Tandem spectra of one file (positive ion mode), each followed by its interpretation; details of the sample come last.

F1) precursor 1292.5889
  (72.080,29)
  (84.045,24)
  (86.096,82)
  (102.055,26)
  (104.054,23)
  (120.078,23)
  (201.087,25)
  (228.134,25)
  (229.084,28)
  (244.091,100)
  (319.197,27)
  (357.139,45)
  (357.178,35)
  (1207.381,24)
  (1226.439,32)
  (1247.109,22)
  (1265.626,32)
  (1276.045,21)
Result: Small ions: 102.055 C4H8NO2+, 86.096 C5H12N+, 84.045 C4H6NO+, 72.080 C4H10N+. Formula: undetermined. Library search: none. Retention time: 12.5 min.

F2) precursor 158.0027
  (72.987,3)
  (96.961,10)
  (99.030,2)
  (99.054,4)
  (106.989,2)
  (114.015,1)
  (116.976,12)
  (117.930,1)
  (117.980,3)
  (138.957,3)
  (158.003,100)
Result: Likely inorganic or metal-containing ion. Retention time: 0.9 min.

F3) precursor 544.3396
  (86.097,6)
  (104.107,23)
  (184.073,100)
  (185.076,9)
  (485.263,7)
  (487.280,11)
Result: Probably LPC 20:4, C28H50NO7P, as [M+H]+. Retention time: 19.1 min.
Fragment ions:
  m/z 86.097 C5H12N+
  m/z 104.107 C5H14NO+
  m/z 184.073 C5H15NO4P+
  m/z 485.263 C25H42O7P+
  m/z 487.280 C25H44O7P+

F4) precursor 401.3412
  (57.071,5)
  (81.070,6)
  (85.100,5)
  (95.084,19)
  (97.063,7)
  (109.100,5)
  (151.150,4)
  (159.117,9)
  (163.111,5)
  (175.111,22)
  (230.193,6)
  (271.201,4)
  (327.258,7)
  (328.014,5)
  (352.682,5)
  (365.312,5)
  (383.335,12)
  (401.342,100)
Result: Composition C27H45O2+; not identified further. Retention time: 20.7 min.

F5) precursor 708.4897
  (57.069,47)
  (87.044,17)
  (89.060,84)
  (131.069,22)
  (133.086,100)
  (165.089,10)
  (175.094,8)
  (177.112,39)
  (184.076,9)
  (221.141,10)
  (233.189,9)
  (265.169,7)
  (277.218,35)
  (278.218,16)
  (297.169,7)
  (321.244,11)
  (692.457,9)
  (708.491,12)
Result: Likely Octoxynol-11, CC(C)(C)CC(C)(C)c1ccc(OCCOCCOCCOCCOCCOCCOCCOCCOCCOCCOCCO)cc1 (C36H66O12, [M+NH4]+). Likely class: Benzene and substituted derivatives. Retention time: 15.1 min.
Fragment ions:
  m/z 57.069 C4H9+ (*C(C)(C)C)
  m/z 87.044 C4H7O2+
  m/z 89.060 C4H9O2+ (*CCOCCO)
  m/z 133.086 C6H13O3+ (*CCOCCOCCO)
  m/z 177.112 C8H17O4+ (*CCOCCOCCOCCO)
  m/z 184.076 C12H10NO+
  m/z 221.141 C13H19NO2+•
  m/z 233.189 C16H25O+ (*CCOc1ccc(C(C)(C)CC(C)(C)C)cc1)
  m/z 297.169 C16H25O5+
  m/z 321.244 C23H31N+•
  m/z 692.457 C35H66NO12+
  m/z 708.491 precursor
Possible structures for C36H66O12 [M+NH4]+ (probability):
  Octoxynol-11, CC(C)(C)CC(C)(C)c1ccc(OCCOCCOCCOCCOCCOCCOCCOCCOCCOCCOCCO)cc1: 72%
  CCCCCCCCc1ccc(OCCOCCOCCOCCOCCOCCOCCOCCOCCOCCOCCO)cc1: 3%
  other: 25%

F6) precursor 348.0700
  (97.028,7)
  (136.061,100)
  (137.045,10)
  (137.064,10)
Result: Likely adenosine 5'-monophosphate, Nc1ncnc2c1ncn2C1OC(COP(=O)(O)O)C(O)C1O (C10H14N5O7P, [M+H]+). Likely class: Purine nucleotides. Retention time: 2.3 min.
Fragment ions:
  m/z 97.028 C5H5O2+
  m/z 136.061 C5H6N5+ protonated adenine
  m/z 137.045 C5H5N4O+
Possible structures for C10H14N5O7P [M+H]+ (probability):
  adenosine 5'-monophosphate, Nc1ncnc2c1ncn2C1OC(COP(=O)(O)O)C(O)C1O: 79%
  3'-AMP, Nc1ncnc2c1ncn2C1OC(CO)C(OP(=O)(O)O)C1O: 3%
  other: 18%

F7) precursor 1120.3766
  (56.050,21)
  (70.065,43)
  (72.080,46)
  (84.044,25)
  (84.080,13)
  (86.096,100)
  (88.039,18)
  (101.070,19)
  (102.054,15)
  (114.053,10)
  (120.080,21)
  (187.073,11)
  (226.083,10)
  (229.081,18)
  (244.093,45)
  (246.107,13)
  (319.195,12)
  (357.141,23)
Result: Small ions: 120.080 C8H10N+, 102.054 C4H8NO2+, 101.070 C4H9N2O+, 88.039 C3H6NO2+, 86.096 C5H12N+, 84.080 C5H10N+, 84.044 C4H6NO+, 72.080 C4H10N+, 70.065 C4H8N+, 56.050 C3H6N+. Formula: undetermined. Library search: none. Retention time: 12.6 min.

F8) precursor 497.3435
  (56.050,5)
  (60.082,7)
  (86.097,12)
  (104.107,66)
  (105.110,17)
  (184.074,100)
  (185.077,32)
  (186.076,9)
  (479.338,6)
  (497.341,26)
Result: Small ions: 104.107 C5H14NO+, 86.097 C5H12N+, 56.050 C3H6N+. Formula: undetermined. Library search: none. Retention time: 22.2 min.

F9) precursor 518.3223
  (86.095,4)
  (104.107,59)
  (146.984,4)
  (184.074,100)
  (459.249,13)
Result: Likely formula C26H48NO7P ([M+H]+, ion C26H49NO7P+). Likely class: Glycerophospholipids. Retention time: 15.9 min.
Fragment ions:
  m/z 86.095 C5H12N+
  m/z 104.107 C5H14NO+
  m/z 146.984 C4H4O4P+
  m/z 184.074 C5H15NO4P+
  m/z 459.249 C23H40O7P+

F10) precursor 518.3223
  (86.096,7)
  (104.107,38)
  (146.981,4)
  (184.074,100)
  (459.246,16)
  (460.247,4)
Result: Composition C26H49NO7P+; not identified further. A better scan would help confirm this. Retention time: 21.7 min.

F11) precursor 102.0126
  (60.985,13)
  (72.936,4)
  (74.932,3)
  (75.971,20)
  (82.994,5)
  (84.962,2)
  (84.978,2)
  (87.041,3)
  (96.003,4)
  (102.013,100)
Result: Likely inorganic or metal-containing ion. Retention time: 0.9 min.

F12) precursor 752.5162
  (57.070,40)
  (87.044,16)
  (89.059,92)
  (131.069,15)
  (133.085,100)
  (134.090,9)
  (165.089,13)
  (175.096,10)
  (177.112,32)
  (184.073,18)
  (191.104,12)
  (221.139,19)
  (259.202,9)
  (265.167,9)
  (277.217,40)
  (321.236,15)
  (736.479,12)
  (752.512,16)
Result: Likely CC(C)(C)CC(C)(C)c1ccc(OCCOCCOCCOCCOCCOCCOCCOCCOCCOCCOCCOCCO)cc1 (C38H70O13, [M+NH4]+). Likely class: Benzene and substituted derivatives. Retention time: 15.1 min.
Fragment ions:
  m/z 57.070 C4H9+ (*C(C)(C)C)
  m/z 87.044 C4H7O2+
  m/z 89.059 C4H9O2+ (*CCOCCO)
  m/z 133.085 C6H13O3+ (*CCOCCOCCO)
  m/z 175.096 C8H15O4+
  m/z 177.112 C8H17O4+ (*CCOCCOCCOCCO)
  m/z 184.073 C9H12O4+•
  m/z 221.139 C13H19NO2+•
  m/z 736.479 C37H70NO13+
  m/z 752.512 precursor
Possible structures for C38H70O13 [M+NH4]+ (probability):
  CC(C)(C)CC(C)(C)c1ccc(OCCOCCOCCOCCOCCOCCOCCOCCOCCOCCOCCOCCO)cc1: 70%
  CCCCCCCCc1ccc(OCCOCCOCCOCCOCCOCCOCCOCCOCCOCCOCCOCCO)cc1: 4%
  other: 26%

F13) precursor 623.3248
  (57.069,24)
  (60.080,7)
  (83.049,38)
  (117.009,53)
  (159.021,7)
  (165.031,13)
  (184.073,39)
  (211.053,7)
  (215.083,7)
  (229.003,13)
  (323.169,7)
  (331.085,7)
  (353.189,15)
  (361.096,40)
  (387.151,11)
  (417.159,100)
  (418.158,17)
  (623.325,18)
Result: Small ions: 60.080 C3H10N+, 57.069 C4H9+. Formula: undetermined. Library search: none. Retention time: 15.9 min.

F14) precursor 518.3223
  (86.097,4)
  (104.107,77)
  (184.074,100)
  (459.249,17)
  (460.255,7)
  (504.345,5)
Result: Composition C26H49NO7P+; not identified further. Retention time: 17.6 min.

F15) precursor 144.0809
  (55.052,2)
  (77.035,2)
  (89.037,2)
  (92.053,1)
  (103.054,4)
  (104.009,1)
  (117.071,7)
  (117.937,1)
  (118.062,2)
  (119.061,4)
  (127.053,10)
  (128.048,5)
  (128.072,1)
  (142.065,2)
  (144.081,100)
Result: Composition C10H10N+; not identified further. Retention time: 8.1 min.

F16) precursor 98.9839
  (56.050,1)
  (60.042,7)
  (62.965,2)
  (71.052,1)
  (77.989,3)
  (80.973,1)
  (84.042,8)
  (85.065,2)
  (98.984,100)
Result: Precursor loses H2O to 80.973. Formula: undetermined. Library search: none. Retention time: 1.5 min.

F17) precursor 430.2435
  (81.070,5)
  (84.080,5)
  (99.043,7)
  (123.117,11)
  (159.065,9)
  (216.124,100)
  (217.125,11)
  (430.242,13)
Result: Small ions: 123.117 C9H15+, 81.070 C6H9+. Formula: undetermined. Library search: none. Retention time: 10.0 min.

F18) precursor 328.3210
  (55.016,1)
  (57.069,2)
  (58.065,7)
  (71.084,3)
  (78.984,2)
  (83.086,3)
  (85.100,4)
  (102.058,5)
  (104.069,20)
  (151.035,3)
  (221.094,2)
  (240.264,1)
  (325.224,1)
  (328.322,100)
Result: Small ions: 85.100 C6H13+, 83.086 C6H11+, 58.065 C3H8N+, 57.069 C4H9+. Formula: undetermined. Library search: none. Retention time: 20.0 min.

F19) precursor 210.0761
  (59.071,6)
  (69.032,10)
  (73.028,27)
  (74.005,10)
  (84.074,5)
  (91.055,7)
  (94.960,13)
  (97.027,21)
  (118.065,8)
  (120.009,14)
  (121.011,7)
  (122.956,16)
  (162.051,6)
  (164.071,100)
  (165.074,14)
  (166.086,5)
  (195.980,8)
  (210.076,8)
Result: Tentative composition C10H12NO4+. Retention time: 1.9 min.
Fragment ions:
  m/z 73.028 C3H5O2+
  m/z 118.065 C8H8N+
  m/z 164.071 C9H10NO2+
  m/z 166.086 C9H12NO2+
  m/z 210.076 precursor

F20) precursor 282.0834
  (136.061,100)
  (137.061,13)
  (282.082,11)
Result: Likely formula C10H11N5O5 ([M+H]+, ion C10H12N5O5+). Retention time: 4.1 min.
Fragment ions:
  m/z 136.061 C5H6N5+
  m/z 282.082 precursor
Possible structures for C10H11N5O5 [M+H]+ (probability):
  9-riburonosyladenine, Nc1ncnc2c1ncn2C1OC(C(=O)O)C(O)C1O: 11%
  Nc1ncnc2c1ncn2C12OC(CO)C(O)C1(O)O2: 10%
  2-(6-aminopurin-9-yl)-5-(dioxiran-3-yl)oxolane-3,4-diol, Nc1ncnc2c1ncn2C1OC(C2OO2)C(O)C1O: 9%
  2-(hydroxymethyl)-5-(6-nitrosopurin-9-yl)oxolane-3,4-diol, O=Nc1ncnc2c1ncn2C1OC(CO)C(O)C1O: 4%
  other: 66%

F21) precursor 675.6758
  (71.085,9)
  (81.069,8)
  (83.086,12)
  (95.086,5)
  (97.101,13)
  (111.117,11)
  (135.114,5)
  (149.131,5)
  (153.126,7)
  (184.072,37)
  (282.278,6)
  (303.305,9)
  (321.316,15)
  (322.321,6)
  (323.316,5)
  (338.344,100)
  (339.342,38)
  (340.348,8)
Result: Possibly a dimer of the ion at 338.344. Small ions: 111.117 C8H15+, 97.101 C7H13+, 83.086 C6H11+, 81.069 C6H9+, 71.085 C5H11+. Formula: undetermined. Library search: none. Retention time: 15.7 min.

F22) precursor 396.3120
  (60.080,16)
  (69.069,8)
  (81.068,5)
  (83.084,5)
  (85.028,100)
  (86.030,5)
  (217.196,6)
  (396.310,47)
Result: Candidate ion formulas, none certain: C23H42NO4+ (47% of fragment height). Under C23H42NO4+: assigned ions: 85.028 C4H5O2+, 69.069 C5H9+, 60.080 C3H10N+. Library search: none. Retention time: 14.5 min.

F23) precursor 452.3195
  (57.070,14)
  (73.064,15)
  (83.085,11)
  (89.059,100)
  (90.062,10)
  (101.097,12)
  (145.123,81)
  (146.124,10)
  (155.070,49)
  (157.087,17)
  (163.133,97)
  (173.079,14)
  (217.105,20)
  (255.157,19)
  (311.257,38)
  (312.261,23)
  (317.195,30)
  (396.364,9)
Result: Small ions: 163.133 C8H19O3+, 155.070 C8H11O3+, 89.059 C4H9O2+, 83.085 C6H11+, 57.070 C4H9+. Formula: undetermined. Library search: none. Retention time: 15.0 min.

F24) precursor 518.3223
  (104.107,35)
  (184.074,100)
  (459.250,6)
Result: Likely formula C26H48NO7P ([M+H]+, ion C26H49NO7P+). Likely class: Glycerophospholipids. Retention time: 14.8 min.
Fragment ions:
  m/z 104.107 C5H14NO+
  m/z 184.074 C5H15NO4P+
  m/z 459.250 C23H40O7P+

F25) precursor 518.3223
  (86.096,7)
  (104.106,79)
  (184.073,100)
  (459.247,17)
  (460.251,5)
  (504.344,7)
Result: Likely formula C26H48NO7P ([M+H]+, ion C26H49NO7P+). Likely class: Glycerophospholipids. Retention time: 16.9 min.
Fragment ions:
  m/z 86.096 C5H12N+
  m/z 104.106 C5H14NO+
  m/z 184.073 C5H15NO4P+

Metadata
Species: Homo sapiens
Mass spectrometer: 6545 Q-TOF LC/MS
Run details: dose: 10 uM; time: 48 hours; material: lung cancer cell lysate; treatment: DRB18; strain: A549
Data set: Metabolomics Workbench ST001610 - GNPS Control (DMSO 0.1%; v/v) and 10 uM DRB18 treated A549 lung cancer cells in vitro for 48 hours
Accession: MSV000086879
